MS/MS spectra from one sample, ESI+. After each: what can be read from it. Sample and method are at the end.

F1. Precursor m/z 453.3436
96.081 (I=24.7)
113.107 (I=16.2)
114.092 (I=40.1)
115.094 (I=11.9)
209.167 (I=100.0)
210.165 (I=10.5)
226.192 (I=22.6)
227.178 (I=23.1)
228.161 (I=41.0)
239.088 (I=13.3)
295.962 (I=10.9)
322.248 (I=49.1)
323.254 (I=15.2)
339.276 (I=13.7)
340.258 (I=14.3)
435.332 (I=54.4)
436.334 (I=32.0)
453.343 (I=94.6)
The ion is C24H45N4O4+. This scan alone may not settle the call. (p = 0.96). Retention time: 200 s.
Annotated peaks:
96.081 = C6H10N+
113.107 = C6H13N2+
114.092 = C6H12NO+
209.167 = C12H21N2O+
226.192 = C12H24N3O+
228.161 = C12H22NO3+
322.248 = C18H32N3O2+
339.276 = C18H35N4O2+
340.258 = C18H34N3O3+
435.332 = C24H43N4O3+
453.343 = C24H45N4O4+ (precursor)

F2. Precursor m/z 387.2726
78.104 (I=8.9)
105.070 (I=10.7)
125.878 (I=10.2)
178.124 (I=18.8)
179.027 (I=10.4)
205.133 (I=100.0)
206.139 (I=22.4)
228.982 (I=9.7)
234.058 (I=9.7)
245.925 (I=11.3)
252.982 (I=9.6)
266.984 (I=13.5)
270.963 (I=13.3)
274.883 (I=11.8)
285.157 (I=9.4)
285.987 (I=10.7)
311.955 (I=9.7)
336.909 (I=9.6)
The ion is C20H36N4NaO2+. This scan alone may not settle the call. (p = 0.95). Retention time: 230 s.
Annotated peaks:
105.070 = C8H9+
178.124 = C11H16NO+
285.157 = C15H22N2NaO2+

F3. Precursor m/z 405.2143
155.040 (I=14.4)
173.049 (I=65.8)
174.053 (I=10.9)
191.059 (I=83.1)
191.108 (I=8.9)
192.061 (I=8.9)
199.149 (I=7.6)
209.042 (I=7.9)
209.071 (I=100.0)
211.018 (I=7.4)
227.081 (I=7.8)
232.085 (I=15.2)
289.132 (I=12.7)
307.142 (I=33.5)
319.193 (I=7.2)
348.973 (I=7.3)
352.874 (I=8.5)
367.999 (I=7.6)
Ranked ion formulas (unconfirmed): C20H29N4O5+, score 0.09. Retention time: 244 s.

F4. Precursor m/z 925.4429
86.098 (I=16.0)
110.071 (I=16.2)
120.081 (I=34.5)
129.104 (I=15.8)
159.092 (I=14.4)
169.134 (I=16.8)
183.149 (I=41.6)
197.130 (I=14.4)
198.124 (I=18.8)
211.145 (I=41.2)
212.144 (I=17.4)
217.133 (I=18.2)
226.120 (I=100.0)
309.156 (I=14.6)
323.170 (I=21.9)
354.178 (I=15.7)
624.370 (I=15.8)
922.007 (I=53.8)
Small ions: 129.104 C6H13N2O+, 86.098 C5H12N+. Often a marker: 86.098 (leucine or isoleucine immonium); isomers are possible. Retention time: 302 s.

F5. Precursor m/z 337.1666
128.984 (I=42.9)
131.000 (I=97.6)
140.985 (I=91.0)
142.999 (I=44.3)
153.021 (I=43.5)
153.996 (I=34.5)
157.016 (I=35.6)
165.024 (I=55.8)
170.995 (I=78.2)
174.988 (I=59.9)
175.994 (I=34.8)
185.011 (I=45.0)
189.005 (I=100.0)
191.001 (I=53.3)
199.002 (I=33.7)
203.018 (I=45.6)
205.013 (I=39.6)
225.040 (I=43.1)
Reads as metal adduct ion. This scan alone may not settle the call. (p = 0.64). Retention time: 497 s.

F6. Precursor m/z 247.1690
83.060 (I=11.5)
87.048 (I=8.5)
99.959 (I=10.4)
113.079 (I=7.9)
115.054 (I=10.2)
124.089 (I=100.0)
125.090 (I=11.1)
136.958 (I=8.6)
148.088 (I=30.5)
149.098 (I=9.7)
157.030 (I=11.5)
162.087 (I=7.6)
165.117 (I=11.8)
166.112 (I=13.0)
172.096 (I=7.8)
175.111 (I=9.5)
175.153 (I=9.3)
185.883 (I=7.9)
Best ion formula, uncertain: C16H23O2+. (p = 0.55). Retention time: 546 s.
Annotated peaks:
115.054 = C9H7+
149.098 = C10H13O+
175.111 = C12H15O+

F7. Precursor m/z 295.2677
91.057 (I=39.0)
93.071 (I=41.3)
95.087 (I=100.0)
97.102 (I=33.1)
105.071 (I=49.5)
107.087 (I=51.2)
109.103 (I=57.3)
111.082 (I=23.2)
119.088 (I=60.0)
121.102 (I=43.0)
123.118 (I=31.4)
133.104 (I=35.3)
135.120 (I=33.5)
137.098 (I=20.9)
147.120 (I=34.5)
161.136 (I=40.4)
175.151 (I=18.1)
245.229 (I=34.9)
Small ions: 111.082 C7H11O+, 109.103 C8H13+, 95.087 C7H11+, 93.071 C7H9+. Retention time: 556 s.

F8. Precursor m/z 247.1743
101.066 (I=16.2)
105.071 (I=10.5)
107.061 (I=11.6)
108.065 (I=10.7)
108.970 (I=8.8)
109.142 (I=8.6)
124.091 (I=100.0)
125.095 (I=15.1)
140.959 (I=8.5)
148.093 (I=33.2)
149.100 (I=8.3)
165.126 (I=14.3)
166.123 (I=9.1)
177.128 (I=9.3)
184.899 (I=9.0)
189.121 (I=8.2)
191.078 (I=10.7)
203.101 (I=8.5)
Possibly a dimer of the ion at 124.091. Small ions: 108.065 C3H10NO3+. Retention time: 573 s.

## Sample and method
Sample origin: Homo sapiens
Acquired on: maXis
Material: breast milk
Method: RPLC positive mode, maXis impact HD
Title: human breast milk metabolomics (positive mode)
Keywords: breast milk, prenatal, drugs
